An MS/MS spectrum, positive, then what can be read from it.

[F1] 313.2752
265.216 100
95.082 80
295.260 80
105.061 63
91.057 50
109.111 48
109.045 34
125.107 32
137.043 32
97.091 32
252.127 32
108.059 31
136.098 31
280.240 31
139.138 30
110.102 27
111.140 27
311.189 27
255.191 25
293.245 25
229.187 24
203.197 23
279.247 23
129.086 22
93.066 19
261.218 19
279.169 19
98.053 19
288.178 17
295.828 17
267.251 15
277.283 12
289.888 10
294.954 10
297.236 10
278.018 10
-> Tentative composition C19H37O3+. Some main peaks are unassigned, so the spectrum may be mixed. Elutes at 21.3 min.

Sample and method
Organism: Bacteria (unidentified marine isolate)
Instrument: micrOTOF-Q II
Preparation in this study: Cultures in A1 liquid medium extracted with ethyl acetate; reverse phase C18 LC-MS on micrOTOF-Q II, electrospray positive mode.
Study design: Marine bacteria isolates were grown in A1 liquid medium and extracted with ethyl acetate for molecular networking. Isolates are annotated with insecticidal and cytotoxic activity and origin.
Run details: method: C18 reverse phase, ESI positive, micrOTOF-Q II; extract: ethyl acetate; material: bacterial culture extract; insecticidal activity class: C; medium: A1 liquid medium
Title: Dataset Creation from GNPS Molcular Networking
Tags: Marine, Bacteria
Accession: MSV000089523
